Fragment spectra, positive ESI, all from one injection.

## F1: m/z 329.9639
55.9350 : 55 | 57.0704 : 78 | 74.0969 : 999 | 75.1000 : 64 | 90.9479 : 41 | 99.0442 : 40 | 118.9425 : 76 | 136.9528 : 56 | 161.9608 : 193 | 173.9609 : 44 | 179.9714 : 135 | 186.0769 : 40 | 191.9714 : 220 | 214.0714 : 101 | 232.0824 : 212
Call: By mass alone: 74.0969 C4H12N+, 57.0704 C4H9+. Elutes at 178 s.

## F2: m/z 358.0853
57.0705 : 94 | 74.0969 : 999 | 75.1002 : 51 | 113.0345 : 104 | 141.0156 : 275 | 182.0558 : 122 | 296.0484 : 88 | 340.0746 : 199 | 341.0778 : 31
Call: By mass alone: 113.0345 C4H5N2O2+, 74.0969 C4H12N+, 57.0705 C4H9+. Elutes at 180 s.

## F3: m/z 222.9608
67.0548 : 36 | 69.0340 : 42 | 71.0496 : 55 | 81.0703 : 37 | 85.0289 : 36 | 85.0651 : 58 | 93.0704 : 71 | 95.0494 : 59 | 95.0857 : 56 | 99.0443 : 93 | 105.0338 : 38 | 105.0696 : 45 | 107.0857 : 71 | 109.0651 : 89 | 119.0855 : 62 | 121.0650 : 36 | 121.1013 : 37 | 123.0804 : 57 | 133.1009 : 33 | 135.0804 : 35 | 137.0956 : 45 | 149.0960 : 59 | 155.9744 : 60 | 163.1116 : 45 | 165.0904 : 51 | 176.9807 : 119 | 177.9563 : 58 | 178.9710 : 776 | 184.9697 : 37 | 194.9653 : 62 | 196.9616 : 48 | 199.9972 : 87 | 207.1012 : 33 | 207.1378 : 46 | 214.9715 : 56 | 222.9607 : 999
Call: Precursor loses CO2 to 178.9710. Elutes at 181 s.

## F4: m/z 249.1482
55.9350 : 101 | 59.0499 : 237 <C3H7O+> | 71.0496 : 93 <C4H7O+> | 81.0704 : 110 <C6H9+> | 85.0651 : 85 <C5H9O+> | 93.0703 : 179 <C7H9+> | 95.0495 : 89 <C6H7O+> | 95.0857 : 105 <C7H11+> | 99.0446 : 238 <C5H7O2+> | 105.0698 : 141 <C8H9+> | 107.0857 : 180 <C8H11+> | 109.0647 : 185 <C7H9O+> | 119.0855 : 109 <C9H11+> | 121.0650 : 96 <C8H9O+> | 121.1012 : 87 <C9H13+> | 123.0803 : 141 <C8H11O+> | 131.0856 : 122 <C10H11+> | 133.1013 : 185 <C10H13+> | 133.9698 : 86 | 135.0804 : 107 <C9H11O+> | 145.1012 : 106 <C11H13+> | 147.0804 : 96 <C10H11O+> | 147.1170 : 82 <C11H15+> | 149.0961 : 317 <C10H13O+> | 151.0754 : 102 <C9H11O2+ (loss of C6H10O)> | 151.1113 : 86 <C10H15O+ (loss of C5H6O2)> | 159.1167 : 83 <C12H15+ (loss of C3H6O3)> | 161.0959 : 98 <C11H13O+ (loss of C4H8O2)> | 175.1119 : 97 <C12H15O+ (loss of C3H6O2)> | 178.9709 : 436 | 189.1271 : 138 <C13H17O+ (loss of C2H4O2)> | 191.1062 : 84 <C12H15O2+ (loss of C3H6O)> | 222.9606 : 999 | 224.9266 : 149 | 226.9228 : 147 | 240.9715 : 170
Call: Likely formula C15H20O3 ([M+H]+, ion C15H21O3+). Estimated probability 0.87. Elutes at 177 s.

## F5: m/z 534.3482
59.0498 : 999 <C3H7O+> | 60.0532 : 34 | 73.0655 : 38 | 74.0969 : 166 | 87.0447 : 84 <C4H7O2+> | 89.0601 : 928 <C4H9O2+> | 90.0635 : 31 | 103.0756 : 716 <C5H11O2+ from *CCOCCOC> | 133.0859 : 372 <C6H13O3+> | 147.1013 : 153 <C7H15O3+ from *CCOCCOCCOC> | 177.1120 : 79 <C8H17O4+> | 219.1970 : 63 <C12H27O3+>
Call: [M+NH4]+ of C23H48O12, probably COCCOCCOCCOCCOCCOCCOCCOCCOCCOCCOCCO. Class: Organooxygen compounds. Estimated probability 0.72. Elutes at 180 s.
Structure candidates for C23H48O12 [M+NH4]+, most likely first: COCCOCCOCCOCCOCCOCCOCCOCCOCCOCCOCCO 0.72; something else 0.28

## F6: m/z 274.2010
55.9351 : 45 | 57.0705 : 121 <C4H9+> | 74.0969 : 999 | 75.1001 : 56 | 83.0496 : 46 <C5H7O+> | 93.0701 : 30 | 109.0648 : 46 <C7H9O+> | 123.0801 : 33 | 136.0616 : 81 | 145.1004 : 32 | 154.9414 : 33 | 157.1008 : 41 <C12H13+> | 159.0798 : 31 | 159.1173 : 33 | 172.9518 : 39 | 173.0952 : 36 | 183.9236 : 49 | 197.8904 : 44 | 199.1118 : 32 | 208.8818 : 39 | 217.0858 : 31 | 224.9271 : 54 | 226.8938 : 66 | 229.1217 : 38 | 229.9289 : 41 | 229.9870 : 36 | 230.9422 : 200 | 236.9396 : 68 | 246.9371 : 145 | 248.9325 : 56 | 251.9149 : 32 | 252.9204 : 39 | 253.8792 : 42 | 256.8974 : 35
Call: Best ion formula, uncertain: C14H28NO4+. Estimated probability 0.79. Elutes at 180 s.

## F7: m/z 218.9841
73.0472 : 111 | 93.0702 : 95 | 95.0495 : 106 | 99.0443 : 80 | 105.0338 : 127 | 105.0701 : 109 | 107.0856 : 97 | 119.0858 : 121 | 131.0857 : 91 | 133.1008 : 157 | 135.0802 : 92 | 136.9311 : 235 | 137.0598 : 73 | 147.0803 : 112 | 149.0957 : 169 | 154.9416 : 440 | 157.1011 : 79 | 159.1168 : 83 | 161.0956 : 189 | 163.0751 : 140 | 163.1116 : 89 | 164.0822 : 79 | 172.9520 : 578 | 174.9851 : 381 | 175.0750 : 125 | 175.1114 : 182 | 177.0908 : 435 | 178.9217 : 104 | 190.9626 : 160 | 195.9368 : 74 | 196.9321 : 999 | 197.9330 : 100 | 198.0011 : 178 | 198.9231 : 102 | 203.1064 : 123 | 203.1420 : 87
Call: Unassigned. Elutes at 178 s.

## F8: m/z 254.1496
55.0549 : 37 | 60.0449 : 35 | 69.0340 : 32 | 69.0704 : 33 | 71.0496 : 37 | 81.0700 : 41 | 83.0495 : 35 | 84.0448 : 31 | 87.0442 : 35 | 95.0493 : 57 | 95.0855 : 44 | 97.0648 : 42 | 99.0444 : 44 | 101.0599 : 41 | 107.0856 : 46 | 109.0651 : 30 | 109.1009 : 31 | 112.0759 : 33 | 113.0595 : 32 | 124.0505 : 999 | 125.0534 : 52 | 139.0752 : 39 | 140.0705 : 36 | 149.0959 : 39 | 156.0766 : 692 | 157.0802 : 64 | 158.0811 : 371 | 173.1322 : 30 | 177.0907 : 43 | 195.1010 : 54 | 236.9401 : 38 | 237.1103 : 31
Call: By mass alone: 124.0505 C5H6N3O+, 95.0493 C6H7O+. Elutes at 177 s.

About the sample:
Source given for the study: environmental samples
Instrument: Q Exactive HF
Study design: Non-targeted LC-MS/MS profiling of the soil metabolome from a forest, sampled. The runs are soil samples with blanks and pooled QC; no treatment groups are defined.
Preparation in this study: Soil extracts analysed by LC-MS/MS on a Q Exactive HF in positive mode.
Material: forest soil
Setting: forest
Method: positive mode LC-MS/MS, Q Exactive HF
Study: Tuebingen Forest Soil Meta-Metabolome
Tags: Soil, Meta-Metabolome
